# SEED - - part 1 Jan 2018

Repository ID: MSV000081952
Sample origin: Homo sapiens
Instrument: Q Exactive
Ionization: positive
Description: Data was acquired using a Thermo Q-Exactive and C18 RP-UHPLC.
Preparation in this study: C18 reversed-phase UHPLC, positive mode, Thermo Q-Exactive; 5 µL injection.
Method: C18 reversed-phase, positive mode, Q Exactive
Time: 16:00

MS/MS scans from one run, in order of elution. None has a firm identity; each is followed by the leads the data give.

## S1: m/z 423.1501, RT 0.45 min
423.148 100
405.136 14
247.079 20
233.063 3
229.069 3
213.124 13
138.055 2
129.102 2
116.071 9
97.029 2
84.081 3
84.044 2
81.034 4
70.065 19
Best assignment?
Low-mass fragments fit 138.055 C7H8NO2+, 129.102 C6H13N2O+, 116.071 C5H10NO2+, 97.029 C5H5O2+, 84.081 C5H10N+, 84.044 C4H6NO+, 81.034 C5H5O+, 70.065 C4H8N+.

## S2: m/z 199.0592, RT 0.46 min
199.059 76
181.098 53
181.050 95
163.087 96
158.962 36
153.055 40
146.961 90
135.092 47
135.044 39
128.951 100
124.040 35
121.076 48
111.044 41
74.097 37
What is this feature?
Neutral losses: H2O to 181.050, CH2O2 to 153.055, CH2O2 + H2O to 135.044. Low-mass fragments fit 153.055 C8H9O3+, 124.040 C6H6NO2+, 111.044 C6H7O2+.

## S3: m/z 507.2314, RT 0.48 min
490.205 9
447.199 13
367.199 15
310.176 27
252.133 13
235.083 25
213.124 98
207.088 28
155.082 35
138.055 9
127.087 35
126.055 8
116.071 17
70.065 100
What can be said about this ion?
Low-mass fragments fit 155.082 C7H11N2O2+, 138.055 C7H8NO2+, 127.087 C6H11N2O+, 126.055 C6H8NO2+, 116.071 C5H10NO2+, 70.065 C4H8N+. Tentative formulas, best first: C20H35N4O11+ 0.20.

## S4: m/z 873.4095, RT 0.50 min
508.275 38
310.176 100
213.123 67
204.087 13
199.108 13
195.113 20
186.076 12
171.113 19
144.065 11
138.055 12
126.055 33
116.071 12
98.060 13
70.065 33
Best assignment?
Low-mass fragments fit 171.113 C8H15N2O2+, 144.065 C6H10NO3+, 138.055 C7H8NO2+, 126.055 C6H8NO2+, 116.071 C5H10NO2+, 98.060 C5H8NO+, 70.065 C4H8N+.

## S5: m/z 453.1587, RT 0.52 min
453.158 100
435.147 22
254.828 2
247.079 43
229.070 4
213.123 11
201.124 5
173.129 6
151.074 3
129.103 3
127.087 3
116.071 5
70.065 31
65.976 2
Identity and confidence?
Neutral losses: H2O to 435.147. Tentative formulas, best first: C23H25N4O4S+ 0.53. If right, neutral C23H24N4O4S, [M+H]+. Under C23H25N4O4S+: fragments: 435.147 C23H23N4O3S+, 247.079 C14H15O2S+, 213.123 C10H17N2O3+, 201.124 C9H17N2O3+, 173.129 C8H17N2O2+, 129.103 C6H13N2O+, 127.087 C6H11N2O+, 116.071 C5H10NO2+, 70.065 C4H8N+.

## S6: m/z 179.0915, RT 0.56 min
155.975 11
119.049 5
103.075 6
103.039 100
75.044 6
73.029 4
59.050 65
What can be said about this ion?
Likely formula C7H14O5 ([M+H]+, ion C7H15O5+). Likely class: Carboxylic acids and derivatives. Confidence 0.86.
Ranked candidates for C7H14O5 [M+H]+: 0.12 2-(2-methoxyethoxy)ethyl 2-hydroxyacetate, COCCOCCOC(=O)CO; 0.88 none of these
Assigned peaks: m/z 103.075 C5H11O2+ (C2H4O3 lost); m/z 103.039 C4H7O3+ (C3H8O2 lost); m/z 75.044 C3H7O2+; m/z 73.029 C3H5O2+; m/z 59.050 C3H7O+

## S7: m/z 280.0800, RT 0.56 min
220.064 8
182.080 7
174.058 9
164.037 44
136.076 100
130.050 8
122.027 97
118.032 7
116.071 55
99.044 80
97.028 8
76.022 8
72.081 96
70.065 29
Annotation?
Low-mass fragments fit 136.076 C8H10NO+, 130.050 C5H8NO3+, 116.071 C5H10NO2+, 99.044 C5H7O2+, 97.028 C5H5O2+, 72.081 C4H10N+, 70.065 C4H8N+.

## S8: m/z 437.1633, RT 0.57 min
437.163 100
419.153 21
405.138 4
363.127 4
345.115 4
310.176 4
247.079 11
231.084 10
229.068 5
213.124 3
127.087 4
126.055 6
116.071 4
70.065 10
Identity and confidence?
Neutral losses: H2O to 419.153, CH4O to 405.138. Low-mass fragments fit 127.087 C6H11N2O+, 126.055 C6H8NO2+, 116.071 C5H10NO2+, 70.065 C4H8N+. Tentative formulas, best first: C23H25N4O3S+ 0.48.

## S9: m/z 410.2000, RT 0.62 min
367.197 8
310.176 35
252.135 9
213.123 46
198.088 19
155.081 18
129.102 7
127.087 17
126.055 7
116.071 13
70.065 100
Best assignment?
Low-mass fragments fit 155.081 C7H11N2O2+, 129.102 C6H13N2O+, 127.087 C6H11N2O+, 126.055 C6H8NO2+, 116.071 C5H10NO2+, 70.065 C4H8N+.

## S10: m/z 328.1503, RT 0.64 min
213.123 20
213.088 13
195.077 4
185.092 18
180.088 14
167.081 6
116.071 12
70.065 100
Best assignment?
Tentatively Pro-Asp-Pro, O=C(O)CC(NC(=O)C1CCCN1)C(=O)N1CCCC1C(=O)O or a related isomer (C14H21N3O6, [M+H]+). Confidence 0.57.
Ranked candidates for C14H21N3O6 [M+H]+: 0.57 Pro-Asp-Pro, O=C(O)CC(NC(=O)C1CCCN1)C(=O)N1CCCC1C(=O)O; 0.43 none of these
Assigned peaks: m/z 213.123 C10H17N2O3+; m/z 213.088 C9H13N2O4+; m/z 195.077 C9H11N2O3+; m/z 185.092 C8H13N2O3+; m/z 180.088 C9H12N2O2+•; m/z 167.081 C8H11N2O2+; m/z 116.071 C5H10NO2+; m/z 70.065 C4H8N+

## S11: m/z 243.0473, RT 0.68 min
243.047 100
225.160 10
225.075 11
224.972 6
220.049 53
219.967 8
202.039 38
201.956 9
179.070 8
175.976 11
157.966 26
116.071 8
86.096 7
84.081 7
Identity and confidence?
No annotation.

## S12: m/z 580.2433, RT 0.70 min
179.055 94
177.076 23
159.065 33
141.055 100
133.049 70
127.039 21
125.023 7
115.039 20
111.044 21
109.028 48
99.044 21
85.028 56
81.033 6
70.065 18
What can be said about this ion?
Low-mass fragments fit 141.055 C7H9O3+, 127.039 C6H7O3+, 125.023 C6H5O3+, 115.039 C5H7O3+, 111.044 C6H7O2+, 109.028 C6H5O2+, 99.044 C5H7O2+, 85.028 C4H5O2+, 81.033 C5H5O+, 70.065 C4H8N+.

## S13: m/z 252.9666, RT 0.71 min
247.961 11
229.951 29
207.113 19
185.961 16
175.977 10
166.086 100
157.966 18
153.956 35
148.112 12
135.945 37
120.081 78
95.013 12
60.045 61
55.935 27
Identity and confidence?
Low-mass fragments fit 95.013 C5H3O2+.

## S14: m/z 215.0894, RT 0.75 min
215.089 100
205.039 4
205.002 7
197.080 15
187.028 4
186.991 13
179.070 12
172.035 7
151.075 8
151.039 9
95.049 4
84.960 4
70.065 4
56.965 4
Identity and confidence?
Neutral losses: 2 H2O to 179.070. Low-mass fragments fit 70.065 C4H8N+.

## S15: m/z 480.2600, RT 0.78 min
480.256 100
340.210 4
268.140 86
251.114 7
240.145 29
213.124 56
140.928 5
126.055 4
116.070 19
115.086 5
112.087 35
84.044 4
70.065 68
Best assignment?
Low-mass fragments fit 116.070 C5H10NO2+, 115.086 C5H11N2O+, 112.087 C5H10N3+, 70.065 C4H8N+. Tentative formulas, best first: C26H34N5O4+ 0.23.

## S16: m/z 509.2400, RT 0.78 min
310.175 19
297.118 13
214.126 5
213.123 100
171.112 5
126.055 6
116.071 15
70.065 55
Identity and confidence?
Low-mass fragments fit 126.055 C6H8NO2+, 116.071 C5H10NO2+, 70.065 C4H8N+.

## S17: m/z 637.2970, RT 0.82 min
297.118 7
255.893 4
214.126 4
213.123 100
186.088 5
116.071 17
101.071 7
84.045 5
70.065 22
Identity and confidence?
Ion formula probably C32H41N6O8+. Confidence 0.53.
Assigned peaks: m/z 297.118 C12H17N4O5+; m/z 213.123 C10H17N2O3+; m/z 186.088 C7H12N3O3+; m/z 116.071 C5H10NO2+; m/z 101.071 C4H9N2O+; m/z 84.045 C4H6NO+; m/z 70.065 C4H8N+

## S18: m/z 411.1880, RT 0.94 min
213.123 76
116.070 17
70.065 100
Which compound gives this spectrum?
Low-mass fragments fit 116.070 C5H10NO2+, 70.065 C4H8N+.

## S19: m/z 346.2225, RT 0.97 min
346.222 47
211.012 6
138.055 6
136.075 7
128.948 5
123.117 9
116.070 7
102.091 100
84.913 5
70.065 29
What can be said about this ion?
Tentative formulas, best first: C17H32NO6+ 0.86. Under C17H32NO6+: main product ions: 138.055 C7H8NO2+, 136.075 C8H10NO+, 123.117 C9H15+, 116.070 C5H10NO2+, 102.091 C5H12NO+, 70.065 C4H8N+.

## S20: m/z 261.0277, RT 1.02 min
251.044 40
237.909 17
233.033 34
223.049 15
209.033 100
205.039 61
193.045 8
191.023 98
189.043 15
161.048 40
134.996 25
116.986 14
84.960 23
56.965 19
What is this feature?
Reads as calcium adduct ion (CaC8H13O7+). Confidence 0.77.

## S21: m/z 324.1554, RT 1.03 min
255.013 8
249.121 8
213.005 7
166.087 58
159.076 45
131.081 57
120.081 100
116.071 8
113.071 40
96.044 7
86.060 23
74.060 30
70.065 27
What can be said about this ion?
Tentatively Gly-Thr-Phe, CC(O)C(NC(=O)CN)C(=O)NC(Cc1ccccc1)C(=O)O or a related isomer (C15H21N3O5, [M+H]+). Confidence 0.60.
Ranked candidates for C15H21N3O5 [M+H]+: 0.60 Gly-Thr-Phe, CC(O)C(NC(=O)CN)C(=O)NC(Cc1ccccc1)C(=O)O; 0.05 Thr-Gly-Phe, CC(O)C(N)C(=O)NCC(=O)NC(Cc1ccccc1)C(=O)O; 0.35 none of these
Assigned peaks: m/z 166.087 C9H12NO2+; m/z 159.076 C6H11N2O3+; m/z 131.081 C5H11N2O2+; m/z 120.081 C8H10N+; m/z 116.071 C5H10NO2+; m/z 113.071 C5H9N2O+; m/z 96.044 C5H6NO+; m/z 86.060 C4H8NO+; m/z 74.060 C3H8NO+; m/z 70.065 C4H8N+

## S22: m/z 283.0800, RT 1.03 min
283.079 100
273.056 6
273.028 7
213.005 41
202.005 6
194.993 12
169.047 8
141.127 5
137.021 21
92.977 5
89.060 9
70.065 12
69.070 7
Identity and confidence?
Low-mass fragments fit 89.060 C4H9O2+, 70.065 C4H8N+, 69.070 C5H9+.

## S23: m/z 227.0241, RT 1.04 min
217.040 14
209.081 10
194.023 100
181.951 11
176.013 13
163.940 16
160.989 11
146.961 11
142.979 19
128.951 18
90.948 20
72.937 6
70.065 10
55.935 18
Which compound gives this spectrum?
Likely inorganic or metal-containing ion. Confidence 0.80.

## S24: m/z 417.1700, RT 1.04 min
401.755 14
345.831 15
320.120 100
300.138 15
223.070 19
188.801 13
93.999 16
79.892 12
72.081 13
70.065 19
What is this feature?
Low-mass fragments fit 72.081 C4H10N+, 70.065 C4H8N+.

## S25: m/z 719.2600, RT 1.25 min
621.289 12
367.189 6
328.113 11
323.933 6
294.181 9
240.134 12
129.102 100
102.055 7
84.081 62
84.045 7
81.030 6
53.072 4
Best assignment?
Low-mass fragments fit 129.102 C6H13N2O+, 102.055 C4H8NO2+, 84.081 C5H10N+, 84.045 C4H6NO+.

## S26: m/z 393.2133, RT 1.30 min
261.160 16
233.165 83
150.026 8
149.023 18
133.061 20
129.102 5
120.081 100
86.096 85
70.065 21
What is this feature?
Tentatively Leu-Phe-Asn, CC(C)CC(N)C(=O)NC(Cc1ccccc1)C(=O)NC(CC(N)=O)C(=O)O or a related isomer (C19H28N4O5, [M+H]+). Confidence 0.52.
Ranked candidates for C19H28N4O5 [M+H]+: 0.08 Leu-Phe-Asn, CC(C)CC(N)C(=O)NC(Cc1ccccc1)C(=O)NC(CC(N)=O)C(=O)O; 0.04 Ile-Phe-Asn, CCC(C)C(N)C(=O)NC(Cc1ccccc1)C(=O)NC(CC(N)=O)C(=O)O; 0.88 none of these
Assigned peaks: m/z 261.160 C15H21N2O2+; m/z 233.165 C14H21N2O+; m/z 149.023 C8H5O3+; m/z 133.061 C4H9N2O3+; m/z 129.102 C6H13N2O+; m/z 120.081 C8H10N+; m/z 86.096 C5H12N+; m/z 70.065 C4H8N+

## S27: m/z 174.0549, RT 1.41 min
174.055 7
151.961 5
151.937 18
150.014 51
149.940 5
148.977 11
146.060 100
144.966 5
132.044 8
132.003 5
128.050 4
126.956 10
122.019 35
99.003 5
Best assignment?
Likely formula C10H7NO2 ([M+H]+, ion C10H8NO2+). Some main peaks are unassigned, so the spectrum may be mixed.

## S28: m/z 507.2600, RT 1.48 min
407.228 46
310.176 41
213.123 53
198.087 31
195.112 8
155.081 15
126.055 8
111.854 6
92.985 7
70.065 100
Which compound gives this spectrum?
Low-mass fragments fit 155.081 C7H11N2O2+, 70.065 C4H8N+. Tentative formulas, best first: C28H35N4O5+ 0.19.

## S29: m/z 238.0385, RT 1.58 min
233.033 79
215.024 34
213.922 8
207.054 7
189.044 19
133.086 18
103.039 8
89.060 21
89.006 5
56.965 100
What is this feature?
Low-mass fragments fit 103.039 C4H7O3+, 89.060 C4H9O2+.
